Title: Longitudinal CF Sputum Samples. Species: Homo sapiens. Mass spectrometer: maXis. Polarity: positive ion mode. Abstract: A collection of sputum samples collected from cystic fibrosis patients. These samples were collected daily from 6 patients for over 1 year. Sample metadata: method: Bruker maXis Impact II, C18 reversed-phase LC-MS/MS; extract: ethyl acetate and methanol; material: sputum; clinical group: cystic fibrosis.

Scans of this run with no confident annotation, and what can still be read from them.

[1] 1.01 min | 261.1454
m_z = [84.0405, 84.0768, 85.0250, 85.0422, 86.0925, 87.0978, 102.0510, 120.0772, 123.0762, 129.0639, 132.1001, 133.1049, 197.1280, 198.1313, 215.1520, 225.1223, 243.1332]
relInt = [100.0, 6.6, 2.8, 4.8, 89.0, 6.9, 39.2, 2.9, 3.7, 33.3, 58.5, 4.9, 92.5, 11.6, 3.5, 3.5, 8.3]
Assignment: Tentative composition C11H21N2O5+. This scan alone may not settle the call.

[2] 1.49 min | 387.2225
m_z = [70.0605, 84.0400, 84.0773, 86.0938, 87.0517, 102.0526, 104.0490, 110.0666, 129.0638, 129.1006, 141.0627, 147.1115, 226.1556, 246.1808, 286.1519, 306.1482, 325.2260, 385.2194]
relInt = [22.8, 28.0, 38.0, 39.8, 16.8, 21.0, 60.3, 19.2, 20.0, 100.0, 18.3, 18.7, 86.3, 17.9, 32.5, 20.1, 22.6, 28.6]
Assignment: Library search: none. No confident formula. Low-mass fragments fit 104.0490 C7H6N+.

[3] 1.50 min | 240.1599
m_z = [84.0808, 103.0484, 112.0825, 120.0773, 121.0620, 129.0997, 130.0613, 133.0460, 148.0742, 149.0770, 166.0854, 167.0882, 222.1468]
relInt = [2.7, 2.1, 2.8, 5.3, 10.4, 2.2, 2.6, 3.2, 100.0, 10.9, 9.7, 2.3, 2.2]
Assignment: Tentative composition C13H22NO3+. This ion alone may not settle the call. Much of the strong signal is not assigned to this ion.

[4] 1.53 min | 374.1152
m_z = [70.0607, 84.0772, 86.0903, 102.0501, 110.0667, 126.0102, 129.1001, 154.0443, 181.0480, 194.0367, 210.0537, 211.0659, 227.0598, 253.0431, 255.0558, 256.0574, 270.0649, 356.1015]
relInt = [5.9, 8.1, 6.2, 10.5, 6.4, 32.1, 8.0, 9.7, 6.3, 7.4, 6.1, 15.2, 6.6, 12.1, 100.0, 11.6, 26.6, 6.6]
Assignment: [M+H]+ of C13H19N5O6S; best candidate, uncertain: CC(N)C(NC(=O)C(=NOC(C)(C)C(=O)O)c1csc(N)n1)C(=O)O. Class: Carboxylic acids and derivatives. This scan alone may not settle the call.
Possible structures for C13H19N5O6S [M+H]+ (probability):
- CC(N)C(NC(=O)C(=NOC(C)(C)C(=O)O)c1csc(N)n1)C(=O)O, p=0.62
- other, p=0.38
Peak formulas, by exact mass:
- 194.0367 C8H8N3OS+ loss of C5H12N2O5
- 210.0537 C5H12N3O4S+ loss of C8H8N2O2
- 227.0598 C8H11N4O2S+ loss of C5H9NO4
- 253.0431 C8H7N5O5+•
- 270.0649 C9H12N5O3S+ loss of C4H8O3
- 356.1015 C13H18N5O5S+ loss of H2O

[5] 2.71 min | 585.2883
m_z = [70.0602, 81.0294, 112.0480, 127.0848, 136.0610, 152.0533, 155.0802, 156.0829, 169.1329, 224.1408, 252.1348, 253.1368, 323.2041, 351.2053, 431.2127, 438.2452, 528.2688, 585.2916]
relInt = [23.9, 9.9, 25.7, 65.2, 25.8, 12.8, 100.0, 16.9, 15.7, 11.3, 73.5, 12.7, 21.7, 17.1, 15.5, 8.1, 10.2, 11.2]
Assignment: Likely formula C25H40N6O10 ([M+H]+, ion C25H41N6O10+).
Possible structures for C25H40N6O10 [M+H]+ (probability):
- CC(C)C(NC(=O)C1CCCN1C(=O)C1CCCN1C(=O)CN)C(=O)NC(CO)C(=O)NC(CCC(=O)O)C(=O)O (in silico), p=0.18
- other, p=0.82
Peak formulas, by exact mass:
- 155.0802 C5H9N5O+•
- 169.1329 C9H17N2O+
- 224.1408 C13H20O3+•
- 252.1348 C12H18N3O3+
- 351.2053 C22H27N2O2+
- 431.2127 C18H31N4O8+ loss of C7H10N2O2
- 528.2688 C23H38N5O9+ loss of C2H3NO
- 585.2916 C25H41N6O10+ precursor

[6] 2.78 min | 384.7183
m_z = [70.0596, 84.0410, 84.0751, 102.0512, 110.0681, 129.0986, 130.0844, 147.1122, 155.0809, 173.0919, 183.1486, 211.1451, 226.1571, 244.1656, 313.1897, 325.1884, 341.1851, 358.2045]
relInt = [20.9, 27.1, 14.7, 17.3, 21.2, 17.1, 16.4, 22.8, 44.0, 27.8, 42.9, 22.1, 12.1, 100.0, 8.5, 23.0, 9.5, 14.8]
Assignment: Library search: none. No confident formula. Low-mass fragments fit 147.1122 C6H15N2O2+.

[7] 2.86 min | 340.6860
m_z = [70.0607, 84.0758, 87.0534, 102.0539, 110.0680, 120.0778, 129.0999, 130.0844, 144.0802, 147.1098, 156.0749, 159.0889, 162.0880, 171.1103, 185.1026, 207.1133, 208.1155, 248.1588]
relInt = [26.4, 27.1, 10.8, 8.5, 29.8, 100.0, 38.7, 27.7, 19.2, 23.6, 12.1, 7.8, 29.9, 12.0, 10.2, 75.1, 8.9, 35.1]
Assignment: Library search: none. No confident formula. Low-mass fragments fit 102.0539 C4H8NO2+.

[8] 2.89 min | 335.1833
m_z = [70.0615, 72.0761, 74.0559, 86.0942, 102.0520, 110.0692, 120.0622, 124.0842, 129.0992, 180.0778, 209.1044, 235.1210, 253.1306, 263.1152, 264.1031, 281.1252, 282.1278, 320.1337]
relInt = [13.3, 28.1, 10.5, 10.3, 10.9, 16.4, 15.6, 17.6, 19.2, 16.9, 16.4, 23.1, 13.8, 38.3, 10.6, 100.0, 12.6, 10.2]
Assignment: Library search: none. No confident formula.

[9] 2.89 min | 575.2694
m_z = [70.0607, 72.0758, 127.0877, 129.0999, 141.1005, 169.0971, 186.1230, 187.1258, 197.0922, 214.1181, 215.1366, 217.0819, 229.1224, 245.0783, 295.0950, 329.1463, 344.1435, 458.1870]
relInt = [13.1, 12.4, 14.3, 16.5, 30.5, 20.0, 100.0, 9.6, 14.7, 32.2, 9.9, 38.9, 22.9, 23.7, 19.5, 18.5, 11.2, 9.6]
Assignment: Likely formula C23H38N6O11 ([M+H]+, ion C23H39N6O11+).
Possible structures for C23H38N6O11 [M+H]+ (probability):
- CC(C)C(NC(=O)C(CCC(=O)O)NC(=O)C(CC(=O)O)NC(=O)C(NC(=O)C(N)CC(N)=O)C(C)C)C(=O)O (in silico), p=0.21
- other, p=0.79
Peak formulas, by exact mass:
- 169.0971 C8H13N2O2+
- 186.1230 C8H16N3O2+
- 197.0922 C9H13N2O3+
- 214.1181 C9H16N3O3+
- 229.1224 C15H17O2+
- 245.0783 C10H9N6O2+
- 329.1463 C13H21N4O6+
- 458.1870 C18H28N5O9+ loss of C5H11NO2

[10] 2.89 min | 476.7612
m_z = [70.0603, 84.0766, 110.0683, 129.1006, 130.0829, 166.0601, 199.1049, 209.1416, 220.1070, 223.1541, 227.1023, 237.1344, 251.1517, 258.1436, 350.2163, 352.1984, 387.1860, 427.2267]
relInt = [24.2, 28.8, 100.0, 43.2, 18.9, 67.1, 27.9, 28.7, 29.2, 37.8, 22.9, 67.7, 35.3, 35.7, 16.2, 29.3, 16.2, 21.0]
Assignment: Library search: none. No confident formula.

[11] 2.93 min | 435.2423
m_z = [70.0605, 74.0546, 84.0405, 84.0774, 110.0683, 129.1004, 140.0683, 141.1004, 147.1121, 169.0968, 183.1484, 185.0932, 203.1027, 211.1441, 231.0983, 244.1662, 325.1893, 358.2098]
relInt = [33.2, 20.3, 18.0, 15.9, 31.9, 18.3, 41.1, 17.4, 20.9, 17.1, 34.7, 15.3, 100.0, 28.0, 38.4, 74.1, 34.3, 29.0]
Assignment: Probably not a sample metabolite as such: magnesium adduct ion, MgC15H38N3O8Na+.

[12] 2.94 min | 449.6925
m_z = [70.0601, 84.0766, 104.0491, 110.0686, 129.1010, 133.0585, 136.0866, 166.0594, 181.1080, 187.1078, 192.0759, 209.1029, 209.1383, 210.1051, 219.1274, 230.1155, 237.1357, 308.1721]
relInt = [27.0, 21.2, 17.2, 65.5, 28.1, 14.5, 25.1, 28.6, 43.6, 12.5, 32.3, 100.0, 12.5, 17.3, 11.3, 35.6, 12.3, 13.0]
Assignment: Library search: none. No confident formula. Low-mass fragments fit 104.0491 C7H6N+.

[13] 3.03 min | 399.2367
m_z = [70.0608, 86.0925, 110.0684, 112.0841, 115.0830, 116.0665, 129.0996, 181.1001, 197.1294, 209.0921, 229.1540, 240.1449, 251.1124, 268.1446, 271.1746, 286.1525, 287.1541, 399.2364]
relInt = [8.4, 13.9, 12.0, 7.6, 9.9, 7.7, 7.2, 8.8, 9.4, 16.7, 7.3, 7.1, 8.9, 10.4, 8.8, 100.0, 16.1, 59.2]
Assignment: Likely formula C17H30N6O5 ([M+H]+, ion C17H31N6O5+). This scan alone may not settle the call.
Peak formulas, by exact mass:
- 197.1294 C10H17N2O2+
- 209.0921 C10H13N2O3+ loss of C7H18N4O2
- 229.1540 C11H21N2O3+ loss of C6H10N4O2
- 240.1449 C10H18N5O2+ loss of C7H13NO3
- 251.1124 C11H15N4O3+ loss of C6H16N2O2
- 268.1446 C16H18N3O+ loss of CH13N3O4
- 271.1746 C12H23N4O3+ loss of C5H8N2O2
- 399.2364 C17H31N6O5+ precursor

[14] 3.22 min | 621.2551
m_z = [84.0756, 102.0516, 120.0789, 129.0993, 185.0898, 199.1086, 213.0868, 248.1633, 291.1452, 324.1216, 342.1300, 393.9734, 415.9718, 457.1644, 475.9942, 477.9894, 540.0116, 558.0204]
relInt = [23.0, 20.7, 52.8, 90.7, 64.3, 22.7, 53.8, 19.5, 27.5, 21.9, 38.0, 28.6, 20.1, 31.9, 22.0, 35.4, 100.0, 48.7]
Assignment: Tentative composition C27H37N6O11+. Class: Polypeptides. This scan alone may not settle the call.
Peak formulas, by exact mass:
- 185.0898 C6H11N5O2+•
- 199.1086 C9H15N2O3+
- 248.1633 C15H22NO2+
- 324.1216 C19H18NO4+
- 342.1300 C14H20N3O7+
- 457.1644 C17H25N6O9+ loss of C10H12O2

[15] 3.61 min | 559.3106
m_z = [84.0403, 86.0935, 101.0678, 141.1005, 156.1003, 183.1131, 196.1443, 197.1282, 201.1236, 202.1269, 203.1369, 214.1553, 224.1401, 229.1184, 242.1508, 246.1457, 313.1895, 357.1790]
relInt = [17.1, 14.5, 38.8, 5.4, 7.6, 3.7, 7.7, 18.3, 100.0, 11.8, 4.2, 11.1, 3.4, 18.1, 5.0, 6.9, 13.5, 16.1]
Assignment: Likely formula C24H42N6O9 ([M+H]+, ion C24H43N6O9+).
Possible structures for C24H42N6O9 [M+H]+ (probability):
- CC(C)CC(NC(=O)C(N)CC(=O)O)C(=O)NC(CCC(N)=O)C(=O)NC(CC(C)C)C(=O)NC(C)C(=O)O (in silico), p=0.10
- other, p=0.90
Peak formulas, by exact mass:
- 196.1443 C10H18N3O+
- 197.1282 C10H17N2O2+
- 201.1236 C9H17N2O3+
- 214.1553 C10H20N3O2+
- 313.1895 C16H27NO5+•
- 357.1790 C17H27NO7+•

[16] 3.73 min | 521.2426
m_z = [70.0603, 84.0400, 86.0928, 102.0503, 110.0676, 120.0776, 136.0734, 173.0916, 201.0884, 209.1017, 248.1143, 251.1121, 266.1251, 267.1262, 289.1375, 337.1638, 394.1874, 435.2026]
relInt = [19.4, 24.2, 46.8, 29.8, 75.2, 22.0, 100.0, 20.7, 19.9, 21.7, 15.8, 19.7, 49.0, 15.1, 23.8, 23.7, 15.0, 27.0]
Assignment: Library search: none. No confident formula. Low-mass fragments fit 173.0916 C7H13N2O3+.

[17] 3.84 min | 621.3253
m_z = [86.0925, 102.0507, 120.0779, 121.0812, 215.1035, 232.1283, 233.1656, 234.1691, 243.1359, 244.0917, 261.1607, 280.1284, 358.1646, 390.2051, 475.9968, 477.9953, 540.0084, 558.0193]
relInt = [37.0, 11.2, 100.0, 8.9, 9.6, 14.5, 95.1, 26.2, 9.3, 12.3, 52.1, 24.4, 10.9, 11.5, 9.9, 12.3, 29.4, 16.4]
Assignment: Likely formula C29H44N6O9 ([M+H]+, ion C29H45N6O9+).
Possible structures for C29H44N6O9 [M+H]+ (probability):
- CC(C)CC(NC(=O)C(N)Cc1ccccc1)C(=O)NC(CCC(=O)O)C(=O)NC(CC(N)=O)C(=O)NC(C(=O)O)C(C)C (in silico), p=0.08
- CCC(C)C(NC(=O)C(N)Cc1ccccc1)C(=O)NC(CCC(=O)O)C(=O)NC(CC(N)=O)C(=O)NC(C(=O)O)C(C)C (in silico), p=0.04
- other, p=0.88
Peak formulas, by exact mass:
- 232.1283 C9H18N3O4+
- 233.1656 C14H21N2O+
- 243.1359 C12H15N6+
- 244.0917 C9H14N3O5+
- 261.1607 C15H21N2O2+
- 280.1284 C13H18N3O4+
- 358.1646 C20H24NO5+

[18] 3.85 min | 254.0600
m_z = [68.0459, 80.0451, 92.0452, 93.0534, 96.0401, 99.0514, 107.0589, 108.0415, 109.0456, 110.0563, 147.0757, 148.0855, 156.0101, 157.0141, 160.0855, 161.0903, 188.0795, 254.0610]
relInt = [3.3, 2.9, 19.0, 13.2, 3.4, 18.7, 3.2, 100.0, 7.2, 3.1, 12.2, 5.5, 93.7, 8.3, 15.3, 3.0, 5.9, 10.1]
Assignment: The ion is C10H12N3O3S+. This scan alone may not settle the call.

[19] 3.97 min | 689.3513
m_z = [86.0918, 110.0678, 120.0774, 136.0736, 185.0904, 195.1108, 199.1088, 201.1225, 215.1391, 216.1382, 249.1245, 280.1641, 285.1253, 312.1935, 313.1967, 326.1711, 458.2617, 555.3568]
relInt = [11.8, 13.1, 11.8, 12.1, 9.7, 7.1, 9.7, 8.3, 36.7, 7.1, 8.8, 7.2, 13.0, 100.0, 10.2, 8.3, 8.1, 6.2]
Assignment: Likely formula C33H48N6O10 ([M+H]+, ion C33H49N6O10+). Class: Polypeptides. This scan alone may not settle the call.
Possible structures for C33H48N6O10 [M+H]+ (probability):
- CC(C)C(NC(=O)C1CCCN1C(=O)C1CCCN1C(=O)C(NC(=O)C(Cc1ccccc1)NC(=O)C(N)CCC(=O)O)C(C)O)C(=O)O (in silico), p=0.17
- other, p=0.83
Peak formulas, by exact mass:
- 201.1225 C9H17N2O3+
- 215.1391 C10H19N2O3+
- 216.1382 C14H18NO+
- 249.1245 C13H17N2O3+
- 280.1641 C14H22N3O3+
- 326.1711 C15H24N3O5+
- 555.3568 C31H47N4O5+ loss of C2H2N2O5

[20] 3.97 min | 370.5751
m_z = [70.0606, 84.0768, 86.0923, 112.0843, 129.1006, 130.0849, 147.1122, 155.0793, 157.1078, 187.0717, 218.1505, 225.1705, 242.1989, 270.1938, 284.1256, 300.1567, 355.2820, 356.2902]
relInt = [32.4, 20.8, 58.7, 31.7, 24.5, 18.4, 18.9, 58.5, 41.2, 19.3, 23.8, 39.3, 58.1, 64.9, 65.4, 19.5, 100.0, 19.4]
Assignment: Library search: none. No confident formula. Low-mass fragments fit 157.1078 C6H13N4O+, 147.1122 C6H15N2O2+.

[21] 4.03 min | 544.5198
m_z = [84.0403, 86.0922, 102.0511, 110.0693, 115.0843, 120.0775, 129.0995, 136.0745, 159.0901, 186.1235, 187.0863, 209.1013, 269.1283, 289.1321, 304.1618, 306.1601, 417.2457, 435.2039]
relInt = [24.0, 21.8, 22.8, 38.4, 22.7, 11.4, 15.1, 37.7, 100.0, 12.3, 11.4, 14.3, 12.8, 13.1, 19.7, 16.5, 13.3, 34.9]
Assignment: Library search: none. No confident formula.

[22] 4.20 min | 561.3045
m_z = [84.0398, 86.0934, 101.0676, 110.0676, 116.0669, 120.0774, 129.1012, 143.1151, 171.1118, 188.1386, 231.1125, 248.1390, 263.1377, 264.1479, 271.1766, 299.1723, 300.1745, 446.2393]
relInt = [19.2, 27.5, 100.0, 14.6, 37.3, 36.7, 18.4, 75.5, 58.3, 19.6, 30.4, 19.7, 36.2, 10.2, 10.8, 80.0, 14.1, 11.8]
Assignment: Likely formula C27H40N6O7 ([M+H]+, ion C27H41N6O7+). Class: Polypeptides.
Possible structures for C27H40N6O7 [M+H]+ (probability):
- CC(C)CC(NC(=O)CN)C(=O)NC(CCC(N)=O)C(=O)NC(Cc1ccccc1)C(=O)N1CCCC1C(=O)O (in silico), p=0.15
- CCC(C)C(NC(=O)CN)C(=O)NC(CCC(N)=O)C(=O)NC(Cc1ccccc1)C(=O)N1CCCC1C(=O)O (in silico), p=0.06
- other, p=0.79
Peak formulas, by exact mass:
- 171.1118 C8H15N2O2+
- 188.1386 C8H18N3O2+
- 231.1125 C13H15N2O2+
- 248.1390 C13H18N3O2+
- 263.1377 C14H19N2O3+
- 264.1479 C17H18N3+
- 271.1766 C12H23N4O3+
- 446.2393 C22H32N5O5+ loss of C5H9NO2

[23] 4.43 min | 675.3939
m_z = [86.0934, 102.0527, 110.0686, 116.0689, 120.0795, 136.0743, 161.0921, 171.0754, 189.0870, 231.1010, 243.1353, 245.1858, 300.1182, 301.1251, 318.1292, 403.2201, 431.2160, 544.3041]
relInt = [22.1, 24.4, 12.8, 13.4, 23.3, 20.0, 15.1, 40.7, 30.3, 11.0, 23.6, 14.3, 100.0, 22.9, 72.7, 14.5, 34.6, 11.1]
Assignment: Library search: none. No confident formula.

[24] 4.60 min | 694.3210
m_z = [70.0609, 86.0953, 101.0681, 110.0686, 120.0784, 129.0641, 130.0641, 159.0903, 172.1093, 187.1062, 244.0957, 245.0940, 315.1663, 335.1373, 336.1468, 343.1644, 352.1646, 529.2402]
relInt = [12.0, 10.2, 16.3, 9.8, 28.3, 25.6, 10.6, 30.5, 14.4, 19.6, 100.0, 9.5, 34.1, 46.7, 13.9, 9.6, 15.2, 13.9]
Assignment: Likely formula C34H43N7O9 ([M+H]+, ion C34H44N7O9+).
Peak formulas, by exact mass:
- 86.0953 C5H12N+
- 130.0641 C9H8N+
- 244.0957 C14H14NO3+
- 352.1646 C20H22N3O3+

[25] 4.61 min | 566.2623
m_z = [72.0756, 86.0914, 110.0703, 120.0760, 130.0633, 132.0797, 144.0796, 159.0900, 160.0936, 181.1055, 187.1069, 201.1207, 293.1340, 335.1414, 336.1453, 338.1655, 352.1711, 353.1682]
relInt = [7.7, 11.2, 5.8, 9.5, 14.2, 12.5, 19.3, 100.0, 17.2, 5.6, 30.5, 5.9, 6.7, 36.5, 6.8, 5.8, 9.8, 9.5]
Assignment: Likely formula C29H35N5O7 ([M+H]+, ion C29H36N5O7+).
